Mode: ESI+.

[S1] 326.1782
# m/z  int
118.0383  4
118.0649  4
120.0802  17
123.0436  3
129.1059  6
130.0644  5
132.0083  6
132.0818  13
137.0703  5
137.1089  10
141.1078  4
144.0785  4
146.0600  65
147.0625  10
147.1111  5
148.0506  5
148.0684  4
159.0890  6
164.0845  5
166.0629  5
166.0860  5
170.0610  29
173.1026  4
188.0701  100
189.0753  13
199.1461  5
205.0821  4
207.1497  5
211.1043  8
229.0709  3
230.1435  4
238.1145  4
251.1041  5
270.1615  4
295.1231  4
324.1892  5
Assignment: Fragments with one fitting formula: 137.1089 C8H13N2+, 132.0818 C9H10N+. No formula scored well. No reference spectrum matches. RT = 3.0 min

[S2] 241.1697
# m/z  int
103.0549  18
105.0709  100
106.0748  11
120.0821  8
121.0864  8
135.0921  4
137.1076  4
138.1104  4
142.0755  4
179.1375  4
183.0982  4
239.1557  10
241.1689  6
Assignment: Likely formula C16H20N2 ([M+H]+, ion C16H21N2+). RT = 3.0 min.
Candidates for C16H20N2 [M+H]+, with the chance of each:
  10% 1,2-bis(2-phenylethyl)hydrazine, c1ccc(CCNNCCc2ccccc2)cc1
  90% other
Annotated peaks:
  241.1689 = C16H21N2+ precursor
  120.0821 = C8H10N+
  105.0709 = C8H9+
  103.0549 = C8H7+

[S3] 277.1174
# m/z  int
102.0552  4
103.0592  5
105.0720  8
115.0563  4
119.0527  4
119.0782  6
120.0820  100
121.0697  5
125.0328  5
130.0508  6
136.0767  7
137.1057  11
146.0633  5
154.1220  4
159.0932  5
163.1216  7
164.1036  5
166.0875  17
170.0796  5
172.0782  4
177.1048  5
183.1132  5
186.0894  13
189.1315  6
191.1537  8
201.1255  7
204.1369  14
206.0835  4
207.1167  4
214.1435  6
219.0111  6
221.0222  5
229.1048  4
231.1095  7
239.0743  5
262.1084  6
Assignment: Likely formula C14H16N2O4 ([M+H]+, ion C14H17N2O4+). RT = 2.8 min.
Annotated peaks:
  206.0835 = C11H12NO3+
  166.0875 = C9H12NO2+
  159.0932 = C10H11N2+
  136.0767 = C8H10NO+
  130.0508 = C5H8NO3+
  120.0820 = C8H10N+
  102.0552 = C4H8NO2+

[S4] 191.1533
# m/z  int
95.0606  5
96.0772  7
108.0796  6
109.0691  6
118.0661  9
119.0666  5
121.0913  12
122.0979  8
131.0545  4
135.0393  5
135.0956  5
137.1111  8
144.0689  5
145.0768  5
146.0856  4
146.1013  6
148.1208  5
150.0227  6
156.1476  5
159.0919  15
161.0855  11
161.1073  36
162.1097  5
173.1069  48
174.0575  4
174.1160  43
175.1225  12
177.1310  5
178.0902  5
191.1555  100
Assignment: Tentative composition C12H19N2+. RT = 2.9 min

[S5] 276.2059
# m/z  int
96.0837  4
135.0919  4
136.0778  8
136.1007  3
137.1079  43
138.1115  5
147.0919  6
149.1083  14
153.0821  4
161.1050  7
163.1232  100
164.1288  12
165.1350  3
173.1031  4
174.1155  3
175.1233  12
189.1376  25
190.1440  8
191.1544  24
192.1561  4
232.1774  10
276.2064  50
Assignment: Tentative composition C16H26N3O+. RT = 3.0 min.
Annotated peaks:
  276.2064 = C16H26N3O+ precursor
  191.1544 = C12H19N2+
  189.1376 = C12H17N2+
  175.1233 = C11H15N2+
  163.1232 = C10H15N2+
  149.1083 = C9H13N2+
  147.0919 = C9H11N2+
  137.1079 = C8H13N2+

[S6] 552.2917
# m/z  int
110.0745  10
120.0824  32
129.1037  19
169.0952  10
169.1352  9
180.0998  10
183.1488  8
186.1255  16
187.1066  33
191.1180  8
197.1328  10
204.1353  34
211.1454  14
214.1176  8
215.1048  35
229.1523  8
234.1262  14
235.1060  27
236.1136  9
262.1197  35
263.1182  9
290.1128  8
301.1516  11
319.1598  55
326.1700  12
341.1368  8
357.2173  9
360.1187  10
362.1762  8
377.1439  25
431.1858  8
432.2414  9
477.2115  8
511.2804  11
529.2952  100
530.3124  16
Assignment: Fragments with one fitting formula: 169.1352 C9H17N2O+, 129.1037 C6H13N2O+. No formula scored well. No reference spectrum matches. RT = 3.2 min

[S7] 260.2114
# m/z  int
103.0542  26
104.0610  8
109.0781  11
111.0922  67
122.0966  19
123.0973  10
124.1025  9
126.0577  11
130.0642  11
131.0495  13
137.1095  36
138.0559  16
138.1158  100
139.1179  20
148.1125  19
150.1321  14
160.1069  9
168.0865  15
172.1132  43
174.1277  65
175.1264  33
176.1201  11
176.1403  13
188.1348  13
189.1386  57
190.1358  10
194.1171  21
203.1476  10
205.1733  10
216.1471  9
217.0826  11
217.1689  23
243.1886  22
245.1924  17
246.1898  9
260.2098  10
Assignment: Likely formula C16H25N3 ([M+H]+, ion C16H26N3+). RT = 2.9 min.
Annotated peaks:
  260.2098 = C16H26N3+ precursor
  217.1689 = C14H21N2+
  190.1358 = C11H16N3+
  189.1386 = C12H17N2+
  176.1201 = C10H14N3+
  174.1277 = C12H16N+
  172.1132 = C12H14N+
  148.1125 = C10H14N+
  130.0642 = C9H8N+
  122.0966 = C8H12N+
  111.0922 = C6H11N2+
  103.0542 = C8H7+

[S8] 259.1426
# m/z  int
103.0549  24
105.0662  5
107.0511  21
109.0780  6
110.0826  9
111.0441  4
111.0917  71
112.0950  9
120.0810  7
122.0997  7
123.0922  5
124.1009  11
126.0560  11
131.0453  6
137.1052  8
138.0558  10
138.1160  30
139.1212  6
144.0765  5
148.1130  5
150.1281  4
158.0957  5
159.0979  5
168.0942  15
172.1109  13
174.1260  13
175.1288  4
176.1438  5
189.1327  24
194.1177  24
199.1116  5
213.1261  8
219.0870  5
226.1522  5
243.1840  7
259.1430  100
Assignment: Likely formula C15H18N2O2 ([M+H]+, ion C15H19N2O2+). A better scan would help confirm this. RT = 2.9 min.
Annotated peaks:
  259.1430 = C15H19N2O2+ precursor
  199.1116 = C14H15O+
  194.1177 = C11H16NO2+
  176.1438 = C12H18N+
  158.0957 = C11H12N+
  150.1281 = C10H16N+
  148.1130 = C10H14N+
  138.0558 = C7H8NO2+
  126.0560 = C6H8NO2+
  123.0922 = C7H11N2+
  120.0810 = C8H10N+
  111.0917 = C6H11N2+
  111.0441 = C6H7O2+
  105.0662 = C3H9N2O2+
  103.0549 = C8H7+

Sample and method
Species: Bacillus subtilis
Acquired on: maXis
Genotype: morphotype S
Strain: EA-CB0015
Dataset: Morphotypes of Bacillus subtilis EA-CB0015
